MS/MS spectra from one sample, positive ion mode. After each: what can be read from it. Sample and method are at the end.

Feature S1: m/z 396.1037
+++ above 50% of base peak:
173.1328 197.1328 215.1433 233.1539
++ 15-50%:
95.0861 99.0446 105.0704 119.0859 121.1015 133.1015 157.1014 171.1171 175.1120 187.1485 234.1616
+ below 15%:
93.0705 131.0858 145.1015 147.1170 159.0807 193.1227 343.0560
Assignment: By mass alone: 173.1328 C13H17+, 171.1171 C13H15+, 157.1014 C12H13+, 147.1170 C11H15+, 145.1015 C11H13+, 133.1015 C10H13+, 131.0858 C10H11+, 121.1015 C9H13+, 119.0859 C9H11+, 105.0704 C8H9+, 99.0446 C5H7O2+, 95.0861 C7H11+, 93.0705 C7H9+. It comes off at 320 s.

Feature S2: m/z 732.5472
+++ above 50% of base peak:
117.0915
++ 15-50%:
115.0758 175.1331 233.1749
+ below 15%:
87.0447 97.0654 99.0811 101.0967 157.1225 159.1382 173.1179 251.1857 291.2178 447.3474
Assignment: [M+NH4]+ of C36H74O13, probably PPG (12), CC(O)COC(C)COC(C)COC(C)COC(C)COC(C)COC(C)COC(C)COC(C)COC(C)COC(C)COC(C)CO. Class: Organooxygen compounds. Confidence 0.79. It comes off at 328 s.
Chance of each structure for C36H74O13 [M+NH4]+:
  PPG (12), CC(O)COC(C)COC(C)COC(C)COC(C)COC(C)COC(C)COC(C)COC(C)COC(C)COC(C)COC(C)CO (79%)
  something else (21%)
Annotated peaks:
  99.0811 = C6H11O+
  115.0758 = C6H11O2+
  117.0915 = C6H13O2+
  175.1331 = C9H19O3+
  233.1749 = C12H25O4+

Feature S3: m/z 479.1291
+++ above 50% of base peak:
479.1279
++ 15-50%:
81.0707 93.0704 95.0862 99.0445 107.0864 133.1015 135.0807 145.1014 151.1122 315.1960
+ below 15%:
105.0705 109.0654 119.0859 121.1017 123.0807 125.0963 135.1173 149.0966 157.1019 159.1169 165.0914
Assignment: Ranked ion formulas (unconfirmed): C21H23N2O11+ (score 0.20, explains 95%). By mass alone: 159.1169 C12H15+, 157.1019 C12H13+, 151.1122 C10H15O+, 149.0966 C10H13O+, 145.1014 C11H13+, 135.1173 C10H15+, 135.0807 C9H11O+, 133.1015 C10H13+, 125.0963 C8H13O+, 123.0807 C8H11O+, 121.1017 C9H13+, 119.0859 C9H11+, 109.0654 C7H9O+, 107.0864 C8H11+, 105.0705 C8H9+, 99.0445 C5H7O2+, 95.0862 C7H11+, 93.0704 C7H9+, 81.0707 C6H9+. It comes off at 323 s.

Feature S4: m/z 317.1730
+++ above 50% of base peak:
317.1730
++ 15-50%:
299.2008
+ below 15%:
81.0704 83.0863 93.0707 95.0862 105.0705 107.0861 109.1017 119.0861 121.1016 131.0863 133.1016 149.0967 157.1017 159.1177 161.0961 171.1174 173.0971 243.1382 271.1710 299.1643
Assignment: Mass differences fit H2O to 299.1643. By mass alone: 159.1177 C12H15+, 149.0967 C10H13O+, 133.1016 C10H13+, 131.0863 C10H11+, 121.1016 C9H13+, 119.0861 C9H11+, 109.1017 C8H13+, 107.0861 C8H11+, 105.0705 C8H9+, 95.0862 C7H11+, 93.0707 C7H9+, 83.0863 C6H11+, 81.0704 C6H9+. It comes off at 329 s.

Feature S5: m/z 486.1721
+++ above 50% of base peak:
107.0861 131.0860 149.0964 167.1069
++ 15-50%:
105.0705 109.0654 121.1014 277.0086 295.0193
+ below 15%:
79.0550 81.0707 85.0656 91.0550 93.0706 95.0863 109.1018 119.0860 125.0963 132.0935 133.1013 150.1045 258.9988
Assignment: Ranked ion formulas (unconfirmed): C20H28N3O11+ (score 0.52, explains 100%). If right, neutral C20H27N3O11, [M+H]+. If C20H28N3O11+: fragments: 167.1069 C10H15O2+, 149.0964 C10H13O+, 133.1013 C10H13+, 131.0860 C10H11+, 125.0963 C8H13O+, 121.1014 C9H13+, 119.0860 C9H11+, 109.1018 C8H13+, 109.0654 C7H9O+, 107.0861 C8H11+, 105.0705 C8H9+, 95.0863 C7H11+, 93.0706 C7H9+, 91.0550 C7H7+, 85.0656 C5H9O+, 81.0707 C6H9+, 79.0550 C6H7+. It comes off at 339 s.

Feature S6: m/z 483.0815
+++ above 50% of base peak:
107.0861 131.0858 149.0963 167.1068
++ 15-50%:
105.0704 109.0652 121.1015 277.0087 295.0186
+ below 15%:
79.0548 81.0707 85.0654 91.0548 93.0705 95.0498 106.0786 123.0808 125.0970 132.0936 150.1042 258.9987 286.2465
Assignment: Ranked ion formulas (unconfirmed): C18H19N4O10S+ (score 0.14, explains 100%). By mass alone: 131.0858 C10H11+, 121.1015 C9H13+, 109.0652 C7H9O+, 107.0861 C8H11+, 105.0704 C8H9+, 93.0705 C7H9+, 91.0548 C7H7+, 85.0654 C5H9O+, 81.0707 C6H9+, 79.0548 C6H7+. It comes off at 328 s.

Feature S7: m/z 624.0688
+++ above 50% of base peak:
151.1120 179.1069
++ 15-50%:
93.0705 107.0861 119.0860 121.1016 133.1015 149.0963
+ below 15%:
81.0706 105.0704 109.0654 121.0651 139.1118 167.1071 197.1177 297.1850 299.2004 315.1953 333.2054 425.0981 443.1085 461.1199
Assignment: By mass alone: 133.1015 C10H13+, 121.1016 C9H13+, 121.0651 C8H9O+, 119.0860 C9H11+, 109.0654 C7H9O+, 107.0861 C8H11+, 105.0704 C8H9+, 93.0705 C7H9+, 81.0706 C6H9+. It comes off at 325 s.

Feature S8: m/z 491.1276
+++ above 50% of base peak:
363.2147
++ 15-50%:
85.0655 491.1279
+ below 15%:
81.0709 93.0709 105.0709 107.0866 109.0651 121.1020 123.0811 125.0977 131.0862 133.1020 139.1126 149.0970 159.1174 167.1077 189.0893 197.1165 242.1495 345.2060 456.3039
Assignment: By mass alone: 109.0651 C7H9O+, 85.0655 C5H9O+. It comes off at 339 s.

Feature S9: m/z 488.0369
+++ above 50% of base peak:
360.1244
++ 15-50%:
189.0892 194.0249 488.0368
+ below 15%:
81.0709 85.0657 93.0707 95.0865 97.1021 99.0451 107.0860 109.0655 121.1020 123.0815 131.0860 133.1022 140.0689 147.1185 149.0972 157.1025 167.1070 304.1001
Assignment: By mass alone: 149.0972 C10H13O+, 133.1022 C10H13+, 131.0860 C10H11+, 109.0655 C7H9O+, 107.0860 C8H11+, 99.0451 C5H7O2+, 95.0865 C7H11+, 93.0707 C7H9+, 85.0657 C5H9O+. It comes off at 328 s.

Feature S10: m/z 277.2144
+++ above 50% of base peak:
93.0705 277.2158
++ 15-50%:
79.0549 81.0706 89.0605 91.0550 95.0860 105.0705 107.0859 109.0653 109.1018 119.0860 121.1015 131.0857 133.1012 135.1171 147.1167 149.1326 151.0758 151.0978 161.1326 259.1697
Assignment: Ranked ion formulas (unconfirmed): C16H30NaO2+ (score 0.12, explains 88%). By mass alone: 161.1326 C12H17+, 149.1326 C11H17+, 133.1012 C10H13+, 131.0857 C10H11+, 109.1018 C8H13+, 95.0860 C7H11+, 89.0605 C4H9O2+, 81.0706 C6H9+. Often a marker: 89.0605 (polyethylene glycol unit); isomers are possible. It comes off at 332 s.

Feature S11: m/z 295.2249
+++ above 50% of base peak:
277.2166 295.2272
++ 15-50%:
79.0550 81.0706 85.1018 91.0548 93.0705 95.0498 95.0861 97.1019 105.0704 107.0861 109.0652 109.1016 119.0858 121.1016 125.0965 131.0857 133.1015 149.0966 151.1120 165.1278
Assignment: By mass alone: 97.1019 C7H13+, 95.0861 C7H11+, 95.0498 C6H7O+, 93.0705 C7H9+, 91.0548 C7H7+, 85.1018 C6H13+, 81.0706 C6H9+, 79.0550 C6H7+. Often a marker: 91.0548 (benzyl or tropylium); isomers are possible. It comes off at 326 s.

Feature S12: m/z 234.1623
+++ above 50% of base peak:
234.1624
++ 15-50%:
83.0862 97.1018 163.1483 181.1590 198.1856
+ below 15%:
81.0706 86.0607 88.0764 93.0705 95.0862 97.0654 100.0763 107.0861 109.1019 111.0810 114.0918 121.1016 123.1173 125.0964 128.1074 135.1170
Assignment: Tentative composition C12H25ClNO+. Confidence 0.79. It comes off at 325 s.
Annotated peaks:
  81.0706 = C6H9+ loss of C6H16ClNO
  83.0862 = C6H11+ loss of C6H14ClNO
  86.0607 = C4H8NO+ loss of C8H17Cl
  88.0764 = C4H10NO+ loss of C8H15Cl
  93.0705 = C7H9+ loss of C5H16ClNO
  95.0862 = C7H11+ loss of C5H14ClNO
  97.0654 = C6H9O+ loss of C6H16ClN
  97.1018 = C7H13+ loss of C5H12ClNO
  100.0763 = C5H10NO+ loss of C7H15Cl
  107.0861 = C8H11+ loss of C4H14ClNO
  109.1019 = C8H13+ loss of C4H12ClNO
  111.0810 = C7H11O+ loss of C5H14ClN
  114.0918 = C6H12NO+ loss of C6H13Cl
  121.1016 = C9H13+ loss of C3H12ClNO
  123.1173 = C9H15+ loss of C3H10ClNO
  125.0964 = C8H13O+ loss of C4H12ClN
  128.1074 = C7H14NO+ loss of C5H11Cl
  198.1856 = C12H24NO+ loss of HCl
  234.1624 = C12H25ClNO+ (precursor)

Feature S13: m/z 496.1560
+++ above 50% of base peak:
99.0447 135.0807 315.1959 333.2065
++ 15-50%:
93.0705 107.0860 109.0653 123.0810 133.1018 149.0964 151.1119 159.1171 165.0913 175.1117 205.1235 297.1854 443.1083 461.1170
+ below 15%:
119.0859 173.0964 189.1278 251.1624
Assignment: Ranked ion formulas (unconfirmed): C17H32NNaO12P+ (score 0.11, explains 92%). By mass alone: 159.1171 C12H15+, 149.0964 C10H13O+, 135.0807 C9H11O+, 133.1018 C10H13+, 123.0810 C8H11O+, 119.0859 C9H11+, 109.0653 C7H9O+, 107.0860 C8H11+, 99.0447 C5H7O2+, 93.0705 C7H9+. It comes off at 334 s.

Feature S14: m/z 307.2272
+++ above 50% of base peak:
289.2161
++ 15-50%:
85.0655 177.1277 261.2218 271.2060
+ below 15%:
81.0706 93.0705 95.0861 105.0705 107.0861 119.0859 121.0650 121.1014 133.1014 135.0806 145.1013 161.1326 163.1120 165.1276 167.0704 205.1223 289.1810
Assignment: Composition C19H31O3+; not identified further. Confidence 1.00. It comes off at 323 s.
Annotated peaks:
  81.0706 = C6H9+
  85.0655 = C5H9O+
  93.0705 = C7H9+
  95.0861 = C7H11+
  105.0705 = C8H9+
  107.0861 = C8H11+
  119.0859 = C9H11+ loss of C10H20O3
  121.0650 = C8H9O+ loss of C11H22O2
  121.1014 = C9H13+ loss of C10H18O3
  133.1014 = C10H13+ loss of C9H18O3
  135.0806 = C9H11O+ loss of C10H20O2
  145.1013 = C11H13+ loss of C8H18O3
  161.1326 = C12H17+ loss of C7H14O3
  163.1120 = C11H15O+ loss of C8H16O2
  165.1276 = C11H17O+ loss of C8H14O2
  167.0704 = C9H11O3+ loss of C10H20
  177.1277 = C12H17O+ loss of C7H14O2
  205.1223 = C13H17O2+ loss of C6H14O
  261.2218 = C18H29O+ loss of CH2O2
  271.2060 = C19H27O+ loss of 2 H2O

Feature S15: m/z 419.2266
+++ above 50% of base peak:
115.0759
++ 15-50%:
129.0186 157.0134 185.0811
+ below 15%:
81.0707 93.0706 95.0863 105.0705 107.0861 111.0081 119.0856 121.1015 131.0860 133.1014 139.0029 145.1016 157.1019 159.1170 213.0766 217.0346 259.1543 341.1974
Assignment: [M+H]+ of C20H34O9; a weak lead is CCCCOC(=O)COC(=O)CC(O)(CC(=O)OCCCC)C(=O)OCCCC or something close to it. Class: Carboxylic acids and derivatives. Confidence 0.51. It comes off at 338 s.
Annotated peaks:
  115.0759 = C6H11O2+
  129.0186 = C5H5O4+
  157.0134 = C6H5O5+
  185.0811 = C9H13O4+
  217.0346 = C8H9O7+

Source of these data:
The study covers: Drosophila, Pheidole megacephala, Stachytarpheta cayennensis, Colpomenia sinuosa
MS platform: Q Exactive
Latitude and longitude as deposited: 21.64 N, 158.07 W
Method: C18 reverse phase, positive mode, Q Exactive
Material: seawater dissolved organic matter
Extract: methanol (100%)
Study: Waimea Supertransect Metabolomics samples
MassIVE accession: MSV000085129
